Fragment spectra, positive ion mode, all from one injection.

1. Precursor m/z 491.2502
70.0653:4 = C4H8N+
84.0814:6 = C5H10N+
86.0969:7 = C5H12N+
276.1707:6 = C15H22N3O2+
320.1608:8 = C16H22N3O4+
403.2268:5
404.2167:5
447.2593:4 = C23H35N4O5+ loss of CO2
449.2379:6
491.2510:100 = precursor
Annotation?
Best ion formula, uncertain: C24H35N4O7+. Estimated probability 0.77. Retention time: 6.2 min. Collision energy 30.

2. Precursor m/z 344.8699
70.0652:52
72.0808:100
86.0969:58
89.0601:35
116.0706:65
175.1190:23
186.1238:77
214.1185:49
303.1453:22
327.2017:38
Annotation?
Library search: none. No formula scored well. By mass alone: 116.0706 C5H10NO2+, 89.0601 C4H9O2+, 86.0969 C5H12N+, 72.0808 C4H10N+, 70.0652 C4H8N+. Often a marker: 89.0601 (polyethylene glycol unit), 86.0969 (leucine or isoleucine immonium), 70.0652 (proline immonium); isomers are possible. The spectrum may be mixed. Retention time: 6.2 min. Collision energy 30.

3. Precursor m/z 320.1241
70.0288:22 = C3H4NO+
130.0652:11 = C9H8N+
132.0810:11 = C9H10N+
143.0453:17 = C5H7N2O3+
146.0601:16 = C9H8NO+
159.0918:31 = C10H11N2+
188.0707:100 = C11H10NO2+
205.0973:37 = C11H13N2O2+
274.1187:60 = C14H16N3O3+ loss of CH2O2
320.1243:88 = precursor
Identity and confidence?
Tentatively NC(CC(=O)NC(Cc1c[nH]c2ccccc12)C(=O)O)C(=O)O or a related isomer (C15H17N3O5, [M+H]+). Estimated probability 0.52. Retention time: 6.2 min. Collision energy 30.
Candidates for C15H17N3O5 [M+H]+, with the chance of each: NC(CC(=O)NC(Cc1c[nH]c2ccccc12)C(=O)O)C(=O)O 0.40 | aspartyltryptophan, NC(CC(=O)O)C(=O)NC(Cc1c[nH]c2ccccc12)C(=O)O 0.21 | none of these 0.39

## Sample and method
MS platform: Thermo Q Exactive Orbitrap
Run details: run type: pooled QC; material: Feces; chromatography: Reversed phase; Thermo Hypersil GOLD aQ (100 x 2.1mm,1.9um)
Data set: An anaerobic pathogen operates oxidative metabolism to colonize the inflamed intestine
